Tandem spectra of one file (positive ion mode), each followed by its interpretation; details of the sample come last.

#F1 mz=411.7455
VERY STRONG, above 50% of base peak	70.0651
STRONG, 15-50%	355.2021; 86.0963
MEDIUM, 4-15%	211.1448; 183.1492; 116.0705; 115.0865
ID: Small ions: 116.0705 C5H10NO2+, 86.0963 C5H12N+, 70.0651 C4H8N+. Possible markers: 86.0963 (leucine or isoleucine immonium), 70.0651 (proline immonium). No confident formula. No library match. tR 3.3 min.

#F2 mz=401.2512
VERY STRONG, above 50% of base peak	401.2496 [precursor]; 86.0963 [C5H12N+]; 70.0651 [C4H8N+]
STRONG, 15-50%	175.1184 [C6H15N4O2+]; 155.0813 [C7H11N2O2+]; 127.0864 [C6H11N2O+]
MEDIUM, 4-15%	271.1765 [C12H23N4O3+]; 183.1493 [C10H19N2O+]; 158.0923 [C6H12N3O2+]; 156.1132 [C7H14N3O+]; 116.0710 [C5H10NO2+]; 115.0866 [C5H11N2O+]; 112.0868 [C5H10N3+]; 86.0599 [C4H8NO+]; 72.0807 [C4H10N+]; 60.0557
ID: Best ion formula, uncertain: C17H33N6O5+. tR 3.3 min.

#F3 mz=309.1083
VERY STRONG, above 50% of base peak	162.0548 [C9H8NO2+ (*C(=O)c1ccc(NC(C)=O)cc1)]; 120.0443 [C7H6NO+]
MEDIUM, 4-15%	180.0651 [C9H10NO3+]; 130.0497 [C5H8NO3+]; 121.0282 [C7H5O2+]; 84.0442 [C4H6NO+]
ID: Likely 2-[(4-acetamidobenzoyl)amino]pentanedioic acid, CC(=O)Nc1ccc(C(=O)NC(CCC(=O)O)C(=O)O)cc1 (C14H16N2O6, [M+H]+). tR 3.3 min.
Chance of each structure for C14H16N2O6 [M+H]+: 2-[(4-acetamidobenzoyl)amino]pentanedioic acid, CC(=O)Nc1ccc(C(=O)NC(CCC(=O)O)C(=O)O)cc1: 75%; none of these: 25%

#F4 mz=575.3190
VERY STRONG, above 50% of base peak	70.0651 [C4H8N+]
STRONG, 15-50%	407.2278 [C20H31N4O5+]; 213.1233 [C10H17N2O3+]
MEDIUM, 4-15%	575.3189 [precursor]; 559.9316; 310.1763 [C15H24N3O4+]; 195.1127 [C10H15N2O2+]; 169.0969 [C8H13N2O2+]; 155.0812 [C7H11N2O2+]; 141.1018 [C7H13N2O+]; 137.0103; 129.1020; 127.0866 [C6H11N2O+]; 126.0550 [C6H8NO2+]; 116.0704 [C5H10NO2+]; 110.0709 [C5H8N3+]; 98.0600 [C5H8NO+]; 84.0807 [C5H10N+]; 84.0442 [C4H6NO+]
ID: Tentatively CC(NC(=O)C1CCCN1)C(=O)N1CCCC1C(=O)N1CCCC1C(=O)N1CCCC1C(=O)N1CCCC1C(=O)O or a related isomer (C28H42N6O7, [M+H]+). Likely class: Polypeptides. tR 3.3 min.
Chance of each structure for C28H42N6O7 [M+H]+: CC(NC(=O)C1CCCN1)C(=O)N1CCCC1C(=O)N1CCCC1C(=O)N1CCCC1C(=O)N1CCCC1C(=O)O: 52%; CC(N)C(=O)N1CCCC1C(=O)N1CCCC1C(=O)N1CCCC1C(=O)N1CCCC1C(=O)N1CCCC1C(=O)O (in silico): 4%; none of these: 44%

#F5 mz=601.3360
VERY STRONG, above 50% of base peak	407.2281 [C20H31N4O5+]; 70.0651 [C4H8N+]
STRONG, 15-50%	601.3323 [precursor]; 310.1758 [C15H24N3O4+]; 213.1230 [C10H17N2O3+]; 195.1125 [C10H15N2O2+]; 126.0549 [C6H8NO2+]; 98.0600 [C5H8NO+]
MEDIUM, 4-15%	504.2815 [C25H38N5O6+]; 167.1182 [C9H15N2O+]; 116.0705 [C5H10NO2+]; 84.0806 [C5H10N+]; 84.0444 [C4H6NO+]
ID: Likely O=C(O)C1CCCN1C(=O)C1CCCN1C(=O)C1CCCN1C(=O)C1CCCN1C(=O)C1CCCN1C(=O)C1CCCN1 or a close isomer (C30H44N6O7, [M+H]+). tR 3.4 min.
Chance of each structure for C30H44N6O7 [M+H]+: O=C(O)C1CCCN1C(=O)C1CCCN1C(=O)C1CCCN1C(=O)C1CCCN1C(=O)C1CCCN1C(=O)C1CCCN1: 74%; none of these: 26%

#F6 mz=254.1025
VERY STRONG, above 50% of base peak	136.0756 [C8H10NO+]
STRONG, 15-50%	208.0966 [C11H14NO3+]
MEDIUM, 4-15%	182.0809 [C9H12NO3+]; 165.0544 [C9H9O3+]; 123.0442 [C7H7O2+]; 119.0492 [C8H7O+]; 91.0686
ID: Tentatively N-Lactoyl-tyrosine (N-Lac-Tyr), CC(O)C(=O)NC(Cc1ccc(O)cc1)C(=O)O (C12H15NO5, [M+H]+). Likely class: Carboxylic acids and derivatives. tR 3.4 min.
Chance of each structure for C12H15NO5 [M+H]+: N-Lactoyl-tyrosine (N-Lac-Tyr), CC(O)C(=O)NC(Cc1ccc(O)cc1)C(=O)O: 64%; none of these: 36%

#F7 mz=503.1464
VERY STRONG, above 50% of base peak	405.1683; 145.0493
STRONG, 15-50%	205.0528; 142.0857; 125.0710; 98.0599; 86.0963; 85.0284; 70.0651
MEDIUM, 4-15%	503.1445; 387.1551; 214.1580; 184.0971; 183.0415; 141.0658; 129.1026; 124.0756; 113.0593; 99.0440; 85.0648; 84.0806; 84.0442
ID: Small ions: 145.0493 C6H9O4+, 141.0658 C6H9N2O2+, 125.0710 C6H9N2O+, 124.0756 C7H10NO+, 99.0440 C5H7O2+, 98.0599 C5H8NO+, 86.0963 C5H12N+, 85.0648 C5H9O+, 85.0284 C4H5O2+, 84.0806 C5H10N+, 70.0651 C4H8N+. Possible markers: 86.0963 (leucine or isoleucine immonium), 70.0651 (proline immonium). No confident formula. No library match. tR 3.4 min.

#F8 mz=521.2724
VERY STRONG, above 50% of base peak	70.0651 [C4H8N+]
STRONG, 15-50%	521.2706 [precursor]; 213.1230 [C10H17N2O3+]; 155.0812 [C7H11N2O2+]; 127.0864 [C6H11N2O+]
MEDIUM, 4-15%	406.2077 [C19H28N5O5+]; 367.1976 [C17H27N4O5+]; 252.1331 [C12H18N3O3+]; 116.0703 [C5H10NO2+]
ID: Likely NCC(=O)N1CCCC1C(=O)N1CCCC1C(=O)NCC(=O)N1CCCC1C(=O)N1CCCC1C(=O)O or a close isomer (C24H36N6O7, [M+H]+). Likely class: Polypeptides. tR 3.4 min.
Chance of each structure for C24H36N6O7 [M+H]+: NCC(=O)N1CCCC1C(=O)N1CCCC1C(=O)NCC(=O)N1CCCC1C(=O)N1CCCC1C(=O)O: 77%; none of these: 23%

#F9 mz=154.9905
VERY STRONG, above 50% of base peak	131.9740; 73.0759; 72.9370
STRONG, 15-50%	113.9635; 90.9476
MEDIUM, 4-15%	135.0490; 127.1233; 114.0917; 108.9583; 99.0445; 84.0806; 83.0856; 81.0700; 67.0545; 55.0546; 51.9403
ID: Reads as inorganic or metal-containing ion. tR 3.4 min.

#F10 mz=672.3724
VERY STRONG, above 50% of base peak	70.0651 [C4H8N+]
STRONG, 15-50%	504.2821 [C25H38N5O6+]; 310.1755 [C15H24N3O4+]; 213.1232 [C10H17N2O3+]; 126.0547 [C6H8NO2+]; 98.0599 [C5H8NO+]
MEDIUM, 4-15%	672.3679 [precursor]; 407.2287 [C20H31N4O5+]; 195.1125 [C10H15N2O2+]; 169.0972 [C8H13N2O2+]; 167.1169 [C9H15N2O+]; 141.1022 [C7H13N2O+]; 129.1023; 116.0704 [C5H10NO2+]; 84.0807 [C5H10N+]
ID: Best ion formula, uncertain: C33H50N7O8+. tR 3.4 min.
Chance of each structure for C33H49N7O8 [M+H]+: CC(NC(=O)C1CCCN1)C(=O)N1CCCC1C(=O)N1CCCC1C(=O)N1CCCC1C(=O)N1CCCC1C(=O)N1CCCC1C(=O)O: 27%; CC(N)C(=O)N1CCCC1C(=O)N1CCCC1C(=O)N1CCCC1C(=O)N1CCCC1C(=O)N1CCCC1C(=O)N1CCCC1C(=O)O: 12%; none of these: 61%

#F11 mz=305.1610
VERY STRONG, above 50% of base peak	305.1602 [precursor]; 200.1180 [C12H14N3+]
STRONG, 15-50%	218.1287 [C12H16N3O+]; 217.1446 [C12H17N4+]; 134.0712 [C7H8N3+]
MEDIUM, 4-15%	287.1492 [C15H19N4O2+]; 263.1496 [C13H19N4O2+]; 202.1338 [C12H16N3+]; 146.0712 [C8H8N3+]; 84.0807 [C5H10N+]
ID: Best ion formula, uncertain: C15H21N4O3+. Another ion of the same compound would help confirm this. tR 3.4 min.

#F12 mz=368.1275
VERY STRONG, above 50% of base peak	324.1369 [C15H22N3O3S+]; 106.0650 [C7H8N+]
STRONG, 15-50%	307.1107 [C15H19N2O3S+]; 189.0689; 175.0867 [C10H11N2O+]; 174.0586 [C7H12NO2S+]; 160.0425 [C6H10NO2S+]; 147.0916 [C9H11N2+]; 128.0525 [C6H10NS+]; 114.0371 [C5H8NS+]; 91.0675; 70.0651 [C4H8N+]
MEDIUM, 4-15%	279.1161 [C14H19N2O2S+]; 216.0843 [C13H14NS+]; 192.0654 [C10H10NO3+]; 191.0843 [C7H15N2O2S+]; 151.0865 [C8H11N2O+]; 134.0601 [C8H8NO+]; 118.0653 [C8H8N+]; 100.0393 [C4H6NO2+]; 87.0263 [C4H7S+]; 69.0448 [C3H5N2+]
ID: Tentatively CC1(C)SC(C(NC(=O)C(N)c2ccccc2)C(=O)O)NC1C(=O)O or a related isomer (C16H21N3O5S, [M+H]+). Likely class: Carboxylic acids and derivatives. tR 3.4 min.
Chance of each structure for C16H21N3O5S [M+H]+: CC1(C)SC(C(NC(=O)C(N)c2ccccc2)C(=O)O)NC1C(=O)O: 57%; none of these: 43%

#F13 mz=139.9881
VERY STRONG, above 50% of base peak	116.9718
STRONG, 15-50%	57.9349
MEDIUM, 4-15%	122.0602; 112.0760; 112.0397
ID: Reads as inorganic or metal-containing ion. A better scan would help confirm this. tR 3.4 min.

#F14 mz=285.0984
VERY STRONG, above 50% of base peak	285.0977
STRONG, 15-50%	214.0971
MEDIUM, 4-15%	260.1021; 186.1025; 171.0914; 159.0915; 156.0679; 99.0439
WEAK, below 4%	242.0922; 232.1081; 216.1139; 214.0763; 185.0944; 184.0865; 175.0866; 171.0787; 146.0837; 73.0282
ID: Small ions: 171.0914 C11H11N2+, 159.0915 C10H11N2+, 99.0439 C5H7O2+. Possible markers: 159.0915 (tryptophan immonium). No confident formula. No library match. tR 3.4 min.

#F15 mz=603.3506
VERY STRONG, above 50% of base peak	70.0651 [C4H8N+]
STRONG, 15-50%	603.3486 [precursor]; 407.2281 [C20H31N4O5+]; 213.1232 [C10H17N2O3+]; 126.0549 [C6H8NO2+]; 98.0599 [C5H8NO+]
MEDIUM, 4-15%	504.2786; 310.1755 [C15H24N3O4+]; 195.1124 [C10H15N2O2+]; 169.1331 [C9H17N2O+]; 116.0703 [C5H10NO2+]; 84.0806 [C5H10N+]; 72.0807 [C4H10N+]
ID: Likely CC(C)C(N)C(=O)N1CCCC1C(=O)N1CCCC1C(=O)N1CCCC1C(=O)N1CCCC1C(=O)N1CCCC1C(=O)O or a close isomer (C30H46N6O7, [M+H]+). Likely class: Polypeptides. tR 3.5 min.
Chance of each structure for C30H46N6O7 [M+H]+: CC(C)C(N)C(=O)N1CCCC1C(=O)N1CCCC1C(=O)N1CCCC1C(=O)N1CCCC1C(=O)N1CCCC1C(=O)O: 77%; none of these: 23%

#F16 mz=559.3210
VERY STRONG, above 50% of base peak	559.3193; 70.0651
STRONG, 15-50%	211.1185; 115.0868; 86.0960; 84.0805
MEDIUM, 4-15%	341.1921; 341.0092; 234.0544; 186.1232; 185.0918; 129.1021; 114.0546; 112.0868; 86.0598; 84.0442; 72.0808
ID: Small ions: 115.0868 C5H11N2O+, 112.0868 C5H10N3+, 86.0960 C5H12N+, 86.0598 C4H8NO+, 84.0805 C5H10N+, 72.0808 C4H10N+, 70.0651 C4H8N+. Possible markers: 86.0960 (leucine or isoleucine immonium), 84.0805 (lysine or pipecolate immonium), 70.0651 (proline immonium). No confident formula. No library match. tR 3.5 min.

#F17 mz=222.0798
VERY STRONG, above 50% of base peak	174.0760 [C7H12NO4+]; 128.0704 [C6H10NO2+]; 104.0528 [C4H10NS+]; 61.0108 [C2H5S+]; 56.0497 [C3H6N+]
STRONG, 15-50%	176.0740 [C7H14NO2S+]; 150.0586 [C5H12NO2S+ (*NC(CCSC)C(=O)O)]; 133.0316 [C5H9O2S+ (*C(CCSC)C(=O)O)]; 119.0491 [C8H7O+]; 110.0599 [C6H8NO+]; 58.0653 [C3H8N+]
MEDIUM, 4-15%	222.0797 [precursor]; 178.1222; 163.0392; 135.0437 [C8H7O2+]; 130.0499 [C5H8NO3+]; 118.0411; 102.0549 [C4H8NO2+]; 91.0687; 84.0443 [C4H6NO+]; 74.0599 [C3H8NO+]; 74.0235 [C2H4NO2+]
ID: Likely N-lactoyl-Methionine, CSCCC(NC(=O)C(C)O)C(=O)O (C8H15NO4S, [M+H]+). Likely class: Carboxylic acids and derivatives. tR 3.5 min.
Chance of each structure for C8H15NO4S [M+H]+: N-lactoyl-Methionine, CSCCC(NC(=O)C(C)O)C(=O)O: 76%; none of these: 24%

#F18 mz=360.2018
VERY STRONG, above 50% of base peak	360.2008 [precursor]; 85.0283 [C4H5O2+]
STRONG, 15-50%	163.0753 [C10H11O2+]; 135.0803 [C9H11O+]
MEDIUM, 4-15%	189.1226; 145.0493 [C6H9O4+]; 144.1020 [C7H14NO2+]; 139.0752 [C8H11O2+]; 121.0649 [C8H9O+]; 117.0697 [C9H9+]; 111.0801 [C7H11O+]; 107.0852 [C8H11+]; 93.0698 [C7H9+]; 91.0542 [C7H7+]; 86.0961 [C5H12N+]; 72.0806 [C4H10N+]; 60.0809 [C3H10N+]; 57.0338 [C3H5O+]
WEAK, below 4%	95.0489 [C6H7O+]
ID: Tentatively the lipid CAR 10:2;O3 (C17H29NO7, [M+H]+). tR 3.5 min.

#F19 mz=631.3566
VERY STRONG, above 50% of base peak	631.3547 [precursor]; 70.0651 [C4H8N+]
MEDIUM, 4-15%	237.1339; 217.1333 [C13H17N2O+]; 209.1401 [C10H17N4O+]; 195.1131 [C10H15N2O2+]; 192.1131 [C10H14N3O+]; 167.1179 [C9H15N2O+]; 140.1182 [C7H14N3+]; 129.1023; 126.0548 [C6H8NO2+]; 120.0808; 112.0867 [C5H10N3+]; 110.0714 [C5H8N3+]; 98.0600 [C5H8NO+]; 88.0869 [C3H10N3+]; 86.0963 [C5H12N+]; 84.0806 [C5H10N+]; 72.0807 [C4H10N+]
ID: Best ion formula, uncertain: C30H47N8O7+. tR 3.5 min.

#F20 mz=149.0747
VERY STRONG, above 50% of base peak	149.0734 [precursor]; 132.0474 [C5H10NOS+]; 102.0370 [C4H8NS+]; 78.0371 [C2H8NS+]; 72.0443 [C3H6NO+]
STRONG, 15-50%	131.0634 [C5H11N2S+]; 126.0551; 125.9607; 108.0442; 107.9505; 89.9398; 71.9291; 61.0107 [C2H5S+]
MEDIUM, 4-15%	131.0499; 130.9660; 121.0282; 120.0480 [C4H10NOS+]; 103.0210 [C4H7OS+]; 89.0704 [C3H9N2O+]; 77.9633; 72.9368; 65.0386 [C5H5+]
ID: Likely 3-amino-N-(2-sulfanylethyl)propanamide, NCCC(=O)NCCS (C5H12N2OS, [M+H]+). Likely class: Carboxylic acids and derivatives. tR 3.5 min.
Chance of each structure for C5H12N2OS [M+H]+: 3-amino-N-(2-sulfanylethyl)propanamide, NCCC(=O)NCCS: 77%; none of these: 23%

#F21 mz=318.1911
VERY STRONG, above 50% of base peak	318.1906 [precursor]; 85.0283 [C4H5O2+]
STRONG, 15-50%	157.0859 [C8H13O3+]; 139.0754 [C8H11O2+]; 111.0804 [C7H11O+]; 83.0854 [C6H11+]; 60.0809 [C3H10N+]
MEDIUM, 4-15%	259.1167 [C12H19O6+]; 175.0961 [C8H15O4+]; 129.0910; 93.0698 [C7H9+]; 69.0698 [C5H9+]; 55.0545 [C4H7+]
ID: Tentatively the lipid CAR 8:1;O2 (C15H27NO6, [M+H]+). tR 3.6 min.

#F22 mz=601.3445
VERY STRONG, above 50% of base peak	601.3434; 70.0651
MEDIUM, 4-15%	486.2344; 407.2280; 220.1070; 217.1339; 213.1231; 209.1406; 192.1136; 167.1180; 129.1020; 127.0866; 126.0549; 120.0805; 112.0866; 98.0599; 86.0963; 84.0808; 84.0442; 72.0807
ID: Small ions: 126.0549 C6H8NO2+, 112.0866 C5H10N3+, 98.0599 C5H8NO+, 86.0963 C5H12N+, 84.0808 C5H10N+, 84.0442 C4H6NO+, 72.0807 C4H10N+, 70.0651 C4H8N+. Possible markers: 70.0651 (proline immonium). Ranked ion formulas (unconfirmed): C28H49N4O10+ (score 0.10, explains 100%). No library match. tR 3.6 min.

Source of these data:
Source: Mus musculus
Instrument: Q Exactive
Study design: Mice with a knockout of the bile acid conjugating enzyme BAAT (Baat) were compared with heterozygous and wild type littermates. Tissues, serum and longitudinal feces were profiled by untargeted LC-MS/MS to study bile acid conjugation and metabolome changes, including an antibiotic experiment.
This injection: extract: 70% methanol; material: liver
Study: BAAT knockout mouse metabolome
